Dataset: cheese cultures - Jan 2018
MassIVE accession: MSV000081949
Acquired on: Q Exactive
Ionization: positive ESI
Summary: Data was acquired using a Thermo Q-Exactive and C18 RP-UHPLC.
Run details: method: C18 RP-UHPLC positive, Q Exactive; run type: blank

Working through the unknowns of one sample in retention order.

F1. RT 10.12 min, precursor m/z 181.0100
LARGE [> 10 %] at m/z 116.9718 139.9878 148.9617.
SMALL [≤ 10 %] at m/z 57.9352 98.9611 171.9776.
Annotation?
Likely inorganic or metal-containing ion.

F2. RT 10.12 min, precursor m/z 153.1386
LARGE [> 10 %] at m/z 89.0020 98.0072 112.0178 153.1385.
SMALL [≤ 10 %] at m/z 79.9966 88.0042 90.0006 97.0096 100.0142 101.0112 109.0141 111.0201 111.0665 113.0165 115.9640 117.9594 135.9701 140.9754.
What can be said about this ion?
Tentative composition C9H17N2+. Another ion of the same compound would help confirm this.

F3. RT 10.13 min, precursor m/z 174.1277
LARGE [> 10 %] at m/z 132.0808 [C9H10N+ loss of C3H6] 174.1275 [C12H16N+ (precursor)].
SMALL [≤ 10 %] at m/z 57.0703 [C4H9+ loss of C8H7N] 59.0495 110.0128 118.0649 [C8H8N+ loss of C4H8] 118.9672 132.9864 133.0757 134.0711 134.0833 144.0807 [C10H10N+ loss of C2H6] 145.0882 [C10H11N+•] 146.0951 148.0866 157.0756 158.0711 159.1044 [C11H13N+•].
Which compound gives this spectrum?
[M+H]+ of C12H15N; best candidate, uncertain: 2,2,4-Trimethyl-1,2-dihydroquinoline, CC1=CC(C)(C)Nc2ccccc21.
Ranked candidates for C12H15N [M+H]+: 2,2,4-Trimethyl-1,2-dihydroquinoline, CC1=CC(C)(C)Nc2ccccc21: 0.61; not listed: 0.39

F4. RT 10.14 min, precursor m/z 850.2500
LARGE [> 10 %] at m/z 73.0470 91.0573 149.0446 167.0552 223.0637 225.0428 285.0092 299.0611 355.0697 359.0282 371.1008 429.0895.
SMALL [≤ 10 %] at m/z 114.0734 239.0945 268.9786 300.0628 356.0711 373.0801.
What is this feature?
Likely siloxane background ion.

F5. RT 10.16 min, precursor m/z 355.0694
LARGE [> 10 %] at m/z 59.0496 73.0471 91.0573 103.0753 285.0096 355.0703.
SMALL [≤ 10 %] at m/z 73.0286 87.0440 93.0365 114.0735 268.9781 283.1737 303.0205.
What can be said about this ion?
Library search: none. No formula scored well.

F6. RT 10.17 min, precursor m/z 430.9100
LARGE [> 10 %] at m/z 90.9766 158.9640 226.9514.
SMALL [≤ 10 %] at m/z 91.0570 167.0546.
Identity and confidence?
Likely inorganic or metal-containing ion.

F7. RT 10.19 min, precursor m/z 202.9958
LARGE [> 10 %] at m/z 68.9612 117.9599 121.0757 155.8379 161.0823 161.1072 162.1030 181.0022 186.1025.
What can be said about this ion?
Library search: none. No formula scored well.

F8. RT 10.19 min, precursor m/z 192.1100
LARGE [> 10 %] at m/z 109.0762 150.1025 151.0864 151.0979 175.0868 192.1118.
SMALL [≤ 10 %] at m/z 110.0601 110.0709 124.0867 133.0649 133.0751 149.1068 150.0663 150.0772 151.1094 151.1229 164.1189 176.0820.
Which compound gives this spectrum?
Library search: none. No formula scored well.
